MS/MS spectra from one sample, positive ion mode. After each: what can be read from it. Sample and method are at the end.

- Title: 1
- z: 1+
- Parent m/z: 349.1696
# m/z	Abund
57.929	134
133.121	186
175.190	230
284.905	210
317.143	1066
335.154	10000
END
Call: Losses from the precursor: CH4O to 317.143. Formula candidates: C16H29O6S+ 0.18. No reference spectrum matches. Elutes at 14.5 min.

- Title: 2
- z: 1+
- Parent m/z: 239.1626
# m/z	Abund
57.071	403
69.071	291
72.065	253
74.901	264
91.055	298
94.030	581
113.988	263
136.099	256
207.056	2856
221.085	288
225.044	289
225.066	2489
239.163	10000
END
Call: Tentative composition C12H24NaO3+. This ion alone may not settle the call. Elutes at 14.5 min.

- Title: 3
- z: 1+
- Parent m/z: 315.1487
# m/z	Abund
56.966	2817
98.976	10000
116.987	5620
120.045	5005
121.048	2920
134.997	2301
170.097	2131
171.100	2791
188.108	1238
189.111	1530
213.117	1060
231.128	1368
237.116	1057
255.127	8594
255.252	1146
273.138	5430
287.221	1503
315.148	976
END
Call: Likely calcium adduct ion: CaC14H27O5+. Confidence 0.83. Elutes at 14.6 min.

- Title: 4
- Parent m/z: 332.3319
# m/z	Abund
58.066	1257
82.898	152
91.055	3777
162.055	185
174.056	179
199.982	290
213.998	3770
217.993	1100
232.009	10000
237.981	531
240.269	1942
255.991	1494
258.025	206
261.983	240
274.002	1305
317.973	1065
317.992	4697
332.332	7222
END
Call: Ion formula C23H42N+; adduct and structure open. Some main peaks are unassigned, so the spectrum may be mixed. Elutes at 14.6 min.

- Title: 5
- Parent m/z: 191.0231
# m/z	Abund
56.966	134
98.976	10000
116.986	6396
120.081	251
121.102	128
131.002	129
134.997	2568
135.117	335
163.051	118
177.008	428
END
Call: Likely calcium adduct ion: CaC5H11O5+. Confidence 0.88. Elutes at 14.6 min.

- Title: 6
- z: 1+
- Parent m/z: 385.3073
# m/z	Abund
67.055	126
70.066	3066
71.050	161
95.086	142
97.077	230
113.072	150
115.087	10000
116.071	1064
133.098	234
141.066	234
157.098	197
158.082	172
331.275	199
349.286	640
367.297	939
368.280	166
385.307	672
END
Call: Likely formula C21H40N2O4 ([M+H]+, ion C21H41N2O4+). Confidence 0.90. Elutes at 14.6 min.
Peak formulas, by exact mass: 70.066 = C4H8N+; 115.087 = C5H11N2O+; 116.071 = C5H10NO2+; 349.286 = C21H37N2O2+ (2 H2O lost); 367.297 = C21H39N2O3+ (H2O lost); 385.307 = C21H41N2O4+ (precursor)

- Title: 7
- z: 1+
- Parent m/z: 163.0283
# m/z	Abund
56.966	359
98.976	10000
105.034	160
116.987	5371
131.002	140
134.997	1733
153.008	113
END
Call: Likely inorganic or metal-containing ion. Confidence 0.80. Elutes at 14.7 min.

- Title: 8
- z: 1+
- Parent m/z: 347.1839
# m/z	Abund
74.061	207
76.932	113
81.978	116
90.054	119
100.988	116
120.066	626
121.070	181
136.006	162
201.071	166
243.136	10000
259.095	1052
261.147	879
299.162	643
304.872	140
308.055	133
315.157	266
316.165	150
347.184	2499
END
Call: Tentative composition C18H28NaO5+. A better scan would help confirm this. Confidence 0.71. Elutes at 14.7 min.
Peak formulas, by exact mass: 243.136 = C14H20NaO2+ (C4H8O3 lost); 259.095 = C13H16NaO4+ (C5H12O lost); 261.147 = C14H22NaO3+ (C4H6O2 lost); 299.162 = C17H24NaO3+ (CH4O2 lost); 347.184 = C18H28NaO5+ (precursor)

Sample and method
Organism or sample type: Pseudomonas putida
MS platform: Q Exactive
Preparation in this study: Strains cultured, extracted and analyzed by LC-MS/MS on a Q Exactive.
Strain: NA-1
Data set: Tiny Earth JGI strains Batch 1
Tags: Tiny Earth, JGI, Antibiotic Discovery
